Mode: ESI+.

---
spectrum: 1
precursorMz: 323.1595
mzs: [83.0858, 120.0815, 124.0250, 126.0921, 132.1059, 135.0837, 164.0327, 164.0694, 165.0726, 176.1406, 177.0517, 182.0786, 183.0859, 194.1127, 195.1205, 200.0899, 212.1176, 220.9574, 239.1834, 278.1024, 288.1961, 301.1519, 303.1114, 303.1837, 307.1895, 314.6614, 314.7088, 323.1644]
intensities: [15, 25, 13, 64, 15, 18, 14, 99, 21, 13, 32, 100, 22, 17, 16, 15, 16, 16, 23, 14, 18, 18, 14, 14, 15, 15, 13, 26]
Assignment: Best ion formula, uncertain: C16H23N2O5+. RT = 2.8 min

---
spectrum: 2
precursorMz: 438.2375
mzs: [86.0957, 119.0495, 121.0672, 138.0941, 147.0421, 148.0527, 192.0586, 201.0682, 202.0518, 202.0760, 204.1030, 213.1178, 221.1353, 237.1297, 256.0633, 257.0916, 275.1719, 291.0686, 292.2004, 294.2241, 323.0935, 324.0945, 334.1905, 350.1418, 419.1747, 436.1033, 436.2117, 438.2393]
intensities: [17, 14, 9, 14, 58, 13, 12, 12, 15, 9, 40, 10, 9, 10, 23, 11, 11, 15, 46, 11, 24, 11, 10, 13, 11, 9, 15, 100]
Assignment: Likely Dicoumaroyl Spermidine, O=C(C=Cc1ccc(O)cc1)NCCCCNCCCNC(=O)C=Cc1ccc(O)cc1 or a close isomer (C25H31N3O4, [M+H]+). RT = 2.8 min

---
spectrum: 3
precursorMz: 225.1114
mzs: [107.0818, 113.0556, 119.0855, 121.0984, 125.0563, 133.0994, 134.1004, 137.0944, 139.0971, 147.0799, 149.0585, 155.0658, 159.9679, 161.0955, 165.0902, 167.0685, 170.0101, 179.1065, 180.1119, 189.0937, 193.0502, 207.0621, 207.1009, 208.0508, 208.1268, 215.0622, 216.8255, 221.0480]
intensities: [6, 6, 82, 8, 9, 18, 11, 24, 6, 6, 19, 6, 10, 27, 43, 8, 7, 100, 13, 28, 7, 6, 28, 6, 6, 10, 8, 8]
label: [null, null, "C9H11+", null, null, null, null, null, null, "C10H11O+ (loss of C2H6O3)", "C9H9O2+ (loss of C3H8O2)", null, null, "C11H13O+ (loss of CH2O2 + H2O)", "C10H13O2+ (loss of C2H4O2)", null, null, "C11H15O2+ (loss of CH2O2)", null, null, null, null, "C12H15O3+ (loss of H2O)", null, null, null, null, null]
Assignment: Ion formula C12H17O4+; adduct and structure open. This scan alone may not settle the call. Estimated probability 0.98. RT = 2.6 min

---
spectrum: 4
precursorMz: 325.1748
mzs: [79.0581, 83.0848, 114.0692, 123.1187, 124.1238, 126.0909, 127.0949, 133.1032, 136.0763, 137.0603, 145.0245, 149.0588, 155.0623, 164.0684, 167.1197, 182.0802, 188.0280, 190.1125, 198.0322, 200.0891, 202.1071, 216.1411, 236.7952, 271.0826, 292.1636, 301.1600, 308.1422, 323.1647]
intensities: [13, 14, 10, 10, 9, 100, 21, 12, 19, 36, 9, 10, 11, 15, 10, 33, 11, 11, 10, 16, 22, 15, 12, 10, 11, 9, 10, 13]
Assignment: Best ion formula, uncertain: C16H25N2O5+. The call may need more than this one scan. RT = 2.8 min

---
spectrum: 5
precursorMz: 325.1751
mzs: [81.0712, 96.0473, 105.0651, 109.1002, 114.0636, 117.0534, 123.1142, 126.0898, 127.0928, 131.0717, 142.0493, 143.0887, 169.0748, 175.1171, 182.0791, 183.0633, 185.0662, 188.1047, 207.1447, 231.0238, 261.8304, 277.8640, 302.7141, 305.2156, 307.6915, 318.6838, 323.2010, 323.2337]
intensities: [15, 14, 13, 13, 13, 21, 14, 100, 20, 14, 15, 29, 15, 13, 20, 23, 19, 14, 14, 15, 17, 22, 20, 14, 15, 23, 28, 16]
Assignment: By mass alone: 142.0493 C6H8NO3+, 109.1002 C8H13+, 105.0651 C3H9N2O2+. Formula: undetermined. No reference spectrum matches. RT = 2.8 min

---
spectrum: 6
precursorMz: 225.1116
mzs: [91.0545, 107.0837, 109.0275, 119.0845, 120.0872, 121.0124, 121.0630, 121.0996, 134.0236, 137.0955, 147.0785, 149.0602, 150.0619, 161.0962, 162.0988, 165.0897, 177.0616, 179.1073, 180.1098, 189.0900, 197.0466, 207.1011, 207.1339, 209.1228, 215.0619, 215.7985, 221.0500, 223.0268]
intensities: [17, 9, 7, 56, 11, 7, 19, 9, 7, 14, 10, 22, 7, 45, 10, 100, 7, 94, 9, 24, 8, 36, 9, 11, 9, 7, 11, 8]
label: ["C7H7+", null, "C6H5O2+", "C9H11+", null, null, null, null, null, "C9H13O+ (loss of C3H4O3)", null, null, null, "C11H13O+ (loss of CH2O2 + H2O)", null, "C10H13O2+ (loss of C2H4O2)", null, null, null, "C12H13O2+ (loss of 2 H2O)", null, "C12H15O3+ (loss of H2O)", null, null, null, null, null, null]
Assignment: Ion formula C12H17O4+; adduct and structure open. This scan alone may not settle the call. Estimated probability 0.97. RT = 2.6 min

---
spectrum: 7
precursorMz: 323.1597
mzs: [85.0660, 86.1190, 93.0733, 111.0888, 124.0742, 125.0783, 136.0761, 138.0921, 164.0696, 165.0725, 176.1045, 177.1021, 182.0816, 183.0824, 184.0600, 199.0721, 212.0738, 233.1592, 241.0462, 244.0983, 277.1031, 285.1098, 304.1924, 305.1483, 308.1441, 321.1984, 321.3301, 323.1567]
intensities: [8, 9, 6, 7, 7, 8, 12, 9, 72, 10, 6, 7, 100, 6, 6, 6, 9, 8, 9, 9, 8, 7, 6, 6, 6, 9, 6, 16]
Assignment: Best ion formula, uncertain: C16H23N2O5+. RT = 2.7 min

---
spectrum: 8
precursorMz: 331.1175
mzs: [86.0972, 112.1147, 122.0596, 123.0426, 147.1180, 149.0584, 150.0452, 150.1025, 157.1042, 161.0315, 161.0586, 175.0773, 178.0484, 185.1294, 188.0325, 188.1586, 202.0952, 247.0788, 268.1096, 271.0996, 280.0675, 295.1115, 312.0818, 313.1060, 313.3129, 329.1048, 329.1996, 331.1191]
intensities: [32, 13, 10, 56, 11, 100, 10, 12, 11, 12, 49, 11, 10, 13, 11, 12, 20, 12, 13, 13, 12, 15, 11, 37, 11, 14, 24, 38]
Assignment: Losses from the precursor: H2O to 313.1060. By mass alone: 122.0596 C7H8NO+. Formula: undetermined. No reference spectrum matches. RT = 2.8 min

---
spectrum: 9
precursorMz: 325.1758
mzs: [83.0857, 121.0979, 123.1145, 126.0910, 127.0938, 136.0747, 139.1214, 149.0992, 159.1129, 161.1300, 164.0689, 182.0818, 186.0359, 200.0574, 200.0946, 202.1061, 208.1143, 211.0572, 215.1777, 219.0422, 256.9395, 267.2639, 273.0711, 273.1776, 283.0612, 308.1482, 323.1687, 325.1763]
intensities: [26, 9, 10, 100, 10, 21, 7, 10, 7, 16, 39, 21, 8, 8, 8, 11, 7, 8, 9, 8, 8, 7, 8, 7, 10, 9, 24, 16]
label: ["C6H11+", null, null, "C7H12NO+", null, "C8H10NO+", "C8H15N2+", null, "C7H15N2O2+", null, "C9H10NO2+", null, null, null, null, "C9H16NO4+", null, null, null, null, null, null, null, null, null, "C16H22NO5+ (loss of NH3)", null, "C16H25N2O5+ (precursor)"]
Assignment: Best ion formula, uncertain: C16H25N2O5+. The call may need more than this one scan. Estimated probability 0.70. RT = 2.8 min

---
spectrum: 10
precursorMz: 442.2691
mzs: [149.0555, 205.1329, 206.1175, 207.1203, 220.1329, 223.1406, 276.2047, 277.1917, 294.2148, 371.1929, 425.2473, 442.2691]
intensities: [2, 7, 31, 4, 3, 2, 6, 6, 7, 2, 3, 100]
label: ["C4H9N2O4+", "C12H17N2O+", "C12H16NO2+", null, "C13H18NO2+", null, null, null, null, null, null, "C25H36N3O4+ (precursor)"]
Assignment: Ion C25H36N3O4+, likely [M+H]+ of C25H35N3O4; structure open. Estimated probability 0.86. RT = 2.6 min.
Candidates for C25H35N3O4 [M+H]+, with the chance of each: NCCCCN(CCCNC(=O)CCc1ccc(O)cc1)C(=O)CCc1ccc(O)cc1 (in silico) (0.11) | O=C(CCc1ccc(O)cc1)NCCCCNCCCNC(=O)CCc1ccc(O)cc1 (in silico) (0.05) | not listed (0.84)

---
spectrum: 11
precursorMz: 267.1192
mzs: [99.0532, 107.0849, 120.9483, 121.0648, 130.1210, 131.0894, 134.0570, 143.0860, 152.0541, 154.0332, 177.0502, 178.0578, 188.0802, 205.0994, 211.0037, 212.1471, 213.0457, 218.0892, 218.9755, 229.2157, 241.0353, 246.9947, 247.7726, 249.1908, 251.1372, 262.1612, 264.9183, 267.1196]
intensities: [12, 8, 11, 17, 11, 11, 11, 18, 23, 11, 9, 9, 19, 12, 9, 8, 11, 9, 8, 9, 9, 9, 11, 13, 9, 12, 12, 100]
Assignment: Ion formula C12H20NaO5+; adduct and structure open. This ion alone may not settle the call. RT = 2.6 min

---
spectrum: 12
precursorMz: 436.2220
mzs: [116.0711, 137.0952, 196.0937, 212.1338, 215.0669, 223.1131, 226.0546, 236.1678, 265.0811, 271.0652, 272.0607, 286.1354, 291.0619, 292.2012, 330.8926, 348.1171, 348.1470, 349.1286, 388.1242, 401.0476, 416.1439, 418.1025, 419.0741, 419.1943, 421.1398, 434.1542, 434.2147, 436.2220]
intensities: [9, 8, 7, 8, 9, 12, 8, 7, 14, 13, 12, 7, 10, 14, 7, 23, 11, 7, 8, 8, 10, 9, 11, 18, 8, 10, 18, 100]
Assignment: Best ion formula, uncertain: C25H30N3O4+. RT = 2.9 min

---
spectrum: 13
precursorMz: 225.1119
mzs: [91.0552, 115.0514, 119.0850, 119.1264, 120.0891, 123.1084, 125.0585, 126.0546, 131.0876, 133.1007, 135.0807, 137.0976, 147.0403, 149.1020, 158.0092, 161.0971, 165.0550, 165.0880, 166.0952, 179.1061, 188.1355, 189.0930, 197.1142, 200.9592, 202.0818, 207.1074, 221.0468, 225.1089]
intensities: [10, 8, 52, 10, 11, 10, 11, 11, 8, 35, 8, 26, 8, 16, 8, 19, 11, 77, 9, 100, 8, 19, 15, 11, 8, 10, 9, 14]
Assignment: Ion formula C12H17O4+; adduct and structure open. This scan alone may not settle the call. RT = 2.6 min

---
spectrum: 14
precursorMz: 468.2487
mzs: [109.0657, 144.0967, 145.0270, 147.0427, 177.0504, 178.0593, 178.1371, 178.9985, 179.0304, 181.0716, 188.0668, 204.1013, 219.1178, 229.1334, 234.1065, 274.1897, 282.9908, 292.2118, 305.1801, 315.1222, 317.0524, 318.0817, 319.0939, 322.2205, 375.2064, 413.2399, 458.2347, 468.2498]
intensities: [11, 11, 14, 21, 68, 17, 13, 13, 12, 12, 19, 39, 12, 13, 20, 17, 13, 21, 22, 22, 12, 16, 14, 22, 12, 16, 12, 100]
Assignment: Best ion formula, uncertain: C26H34N3O5+. RT = 2.9 min

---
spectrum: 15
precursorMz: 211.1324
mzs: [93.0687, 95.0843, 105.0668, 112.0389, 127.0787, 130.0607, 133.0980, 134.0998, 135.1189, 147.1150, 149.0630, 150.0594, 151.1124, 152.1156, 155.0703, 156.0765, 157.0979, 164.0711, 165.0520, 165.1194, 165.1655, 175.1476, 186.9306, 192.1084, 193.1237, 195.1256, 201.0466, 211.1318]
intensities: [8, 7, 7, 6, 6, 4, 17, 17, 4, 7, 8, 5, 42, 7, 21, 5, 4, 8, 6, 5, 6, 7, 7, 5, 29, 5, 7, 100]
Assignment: Ion C12H19O3+, likely [M+H]+ of C12H18O3; structure open. RT = 2.6 min

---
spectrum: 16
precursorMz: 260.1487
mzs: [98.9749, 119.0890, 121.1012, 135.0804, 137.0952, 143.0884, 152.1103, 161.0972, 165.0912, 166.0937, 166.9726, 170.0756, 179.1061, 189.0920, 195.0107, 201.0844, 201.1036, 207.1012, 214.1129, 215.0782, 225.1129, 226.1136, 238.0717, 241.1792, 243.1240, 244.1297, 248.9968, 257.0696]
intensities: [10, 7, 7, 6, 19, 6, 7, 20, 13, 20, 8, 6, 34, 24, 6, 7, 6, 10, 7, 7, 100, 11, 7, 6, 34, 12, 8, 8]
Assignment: Ion formula C12H22NO5+; adduct and structure open. RT = 2.6 min

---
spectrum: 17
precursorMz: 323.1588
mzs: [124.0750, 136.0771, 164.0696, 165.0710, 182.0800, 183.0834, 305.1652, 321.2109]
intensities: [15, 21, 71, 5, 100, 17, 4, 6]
label: ["C7H10NO+", null, "C9H10NO2+", null, "C9H12NO3+", null, null, null]
Assignment: Best ion formula, uncertain: C16H23N2O5+. This scan alone may not settle the call. Estimated probability 0.71. RT = 2.8 min

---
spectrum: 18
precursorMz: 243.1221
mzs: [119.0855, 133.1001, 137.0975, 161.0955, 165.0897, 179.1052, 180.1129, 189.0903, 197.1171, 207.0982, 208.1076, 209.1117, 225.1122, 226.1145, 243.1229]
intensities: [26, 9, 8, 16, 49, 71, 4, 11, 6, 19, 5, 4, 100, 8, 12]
label: ["C9H11+", "C10H13+", null, "C11H13O+ (loss of CH6O4)", "C10H13O2+ (loss of C2H6O3)", "C11H15O2+ (loss of CH2O2 + H2O)", null, "C12H13O2+ (loss of 3 H2O)", "C11H17O3+ (loss of CH2O2)", null, null, null, null, null, "C12H19O5+ (precursor)"]
Assignment: Ion C12H19O5+, likely [M+H]+ of C12H18O5; structure open. Estimated probability 0.97. RT = 2.6 min.
Candidates for C12H18O5 [M+H]+, with the chance of each: O=C(O)CCC12CCCCC1(O)OC(=O)CC2 (0.10) | O=C(O)CCC1(CCC(=O)O)CCCCC1=O (0.09) | O=C(O)CCCCC1C(=O)CCC1CC(=O)O (in silico) (0.07) | CC1CCC(CC(=O)O)C(CCC(=O)O)C1=O (0.05) | 3-[3-(2-carboxyethyl)-2-oxocyclohexyl]propanoic acid, O=C(O)CCC1CCCC(CCC(=O)O)C1=O (0.04) | not listed (0.65)

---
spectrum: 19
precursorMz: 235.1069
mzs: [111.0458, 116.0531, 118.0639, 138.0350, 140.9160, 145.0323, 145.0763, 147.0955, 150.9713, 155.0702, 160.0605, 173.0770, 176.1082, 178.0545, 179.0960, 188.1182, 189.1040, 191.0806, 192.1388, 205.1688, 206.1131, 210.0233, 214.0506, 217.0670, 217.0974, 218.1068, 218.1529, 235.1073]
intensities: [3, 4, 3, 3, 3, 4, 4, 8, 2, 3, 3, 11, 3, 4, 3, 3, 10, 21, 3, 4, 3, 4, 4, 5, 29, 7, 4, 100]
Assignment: Ion C12H15N2O3+, likely [M+H]+ of C12H14N2O3; structure open. RT = 2.8 min

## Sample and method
Organism: Mus musculus
Acquired on: maXis
Health: autism spectrum disorder model
Title: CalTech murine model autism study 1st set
